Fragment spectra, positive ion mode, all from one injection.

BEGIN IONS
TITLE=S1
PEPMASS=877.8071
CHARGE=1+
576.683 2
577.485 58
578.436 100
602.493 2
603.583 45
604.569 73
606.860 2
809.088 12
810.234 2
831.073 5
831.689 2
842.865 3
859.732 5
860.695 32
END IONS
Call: Tentative composition C55H106NO6+. The selected precursor is its M+1 isotope peak. Retention 28.0 min.

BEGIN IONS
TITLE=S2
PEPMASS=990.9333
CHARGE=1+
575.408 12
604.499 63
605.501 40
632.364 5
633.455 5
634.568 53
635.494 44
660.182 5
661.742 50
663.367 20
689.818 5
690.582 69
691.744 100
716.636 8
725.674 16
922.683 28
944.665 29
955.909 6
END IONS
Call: Tentative composition C63H122NO6+. The selected precursor is its M+2 isotope peak. Retention 28.1 min.

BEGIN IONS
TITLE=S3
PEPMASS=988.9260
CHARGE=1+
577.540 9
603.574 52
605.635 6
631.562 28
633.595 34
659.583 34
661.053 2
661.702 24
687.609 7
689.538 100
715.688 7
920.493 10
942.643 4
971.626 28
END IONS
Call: Tentative composition C63H122NO6+. Retention 28.2 min.

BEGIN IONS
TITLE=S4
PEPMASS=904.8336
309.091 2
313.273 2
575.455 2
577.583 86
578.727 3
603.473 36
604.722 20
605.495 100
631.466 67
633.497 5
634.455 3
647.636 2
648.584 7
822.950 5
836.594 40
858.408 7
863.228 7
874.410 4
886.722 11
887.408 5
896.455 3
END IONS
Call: Tentative composition C57H110NO6+. Much of the strong signal is not assigned to this ion. Retention 28.2 min.

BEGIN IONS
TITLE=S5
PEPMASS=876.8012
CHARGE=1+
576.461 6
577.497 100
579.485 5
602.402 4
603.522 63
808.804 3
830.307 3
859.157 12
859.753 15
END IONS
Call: Tentative composition C55H106NO6+. Much of the strong signal is not assigned to this ion. Retention 28.7 min.

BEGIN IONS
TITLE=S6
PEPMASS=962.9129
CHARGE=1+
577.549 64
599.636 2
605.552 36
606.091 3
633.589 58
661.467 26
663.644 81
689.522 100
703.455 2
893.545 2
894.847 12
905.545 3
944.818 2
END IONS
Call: Ion formula C61H120NO6+; adduct and structure open. Retention 28.9 min.

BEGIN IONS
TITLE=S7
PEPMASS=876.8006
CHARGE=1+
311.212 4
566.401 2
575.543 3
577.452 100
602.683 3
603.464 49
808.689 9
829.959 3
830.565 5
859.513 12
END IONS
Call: Tentative composition C55H106NO6+. A better scan would help confirm this. Much of the strong signal is not assigned to this ion. Retention 29.9 min.

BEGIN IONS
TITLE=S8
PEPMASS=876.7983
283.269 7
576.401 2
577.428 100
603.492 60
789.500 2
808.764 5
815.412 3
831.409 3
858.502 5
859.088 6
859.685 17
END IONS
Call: Tentative composition C55H106NO6+. A better scan would help confirm this. Much of the strong signal is not assigned to this ion. Retention 30.1 min.

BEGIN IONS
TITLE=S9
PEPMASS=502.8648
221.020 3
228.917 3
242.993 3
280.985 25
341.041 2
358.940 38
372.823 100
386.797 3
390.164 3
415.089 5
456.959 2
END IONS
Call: Likely inorganic or metal-containing ion. (p = 0.65). Retention 31.1 min.

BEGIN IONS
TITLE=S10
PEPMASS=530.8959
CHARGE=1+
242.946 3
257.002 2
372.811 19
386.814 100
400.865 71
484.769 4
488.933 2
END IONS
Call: Likely inorganic or metal-containing ion. (p = 0.80). Retention 31.3 min.

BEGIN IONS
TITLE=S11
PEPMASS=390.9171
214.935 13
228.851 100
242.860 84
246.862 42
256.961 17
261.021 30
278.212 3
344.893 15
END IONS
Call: Likely inorganic or metal-containing ion. (p = 0.65). Retention 31.4 min.

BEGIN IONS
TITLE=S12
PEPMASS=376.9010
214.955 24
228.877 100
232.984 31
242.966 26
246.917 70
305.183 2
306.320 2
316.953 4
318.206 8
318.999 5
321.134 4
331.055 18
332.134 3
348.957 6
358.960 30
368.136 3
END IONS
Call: Likely inorganic or metal-containing ion. (p = 0.65). Retention 31.6 min.

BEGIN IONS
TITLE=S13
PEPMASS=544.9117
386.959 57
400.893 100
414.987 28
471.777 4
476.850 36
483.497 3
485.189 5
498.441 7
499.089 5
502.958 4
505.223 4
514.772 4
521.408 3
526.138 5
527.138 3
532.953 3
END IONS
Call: Likely inorganic or metal-containing ion. (p = 0.65). Retention 31.7 min.

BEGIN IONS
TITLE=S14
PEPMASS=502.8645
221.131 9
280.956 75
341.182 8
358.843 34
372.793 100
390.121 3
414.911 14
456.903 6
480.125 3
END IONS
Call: Likely inorganic or metal-containing ion. (p = 0.65). Retention 31.7 min.

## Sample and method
Sample origin: Mus musculus
Acquired on: LTQ-FT Thermo Scientific
Treatment: fed high-fat diet
Genotype: wild type
Method: TG positive mode LC-MS, LTQ ion trap
Material: hepatocyte lipid droplets
Title: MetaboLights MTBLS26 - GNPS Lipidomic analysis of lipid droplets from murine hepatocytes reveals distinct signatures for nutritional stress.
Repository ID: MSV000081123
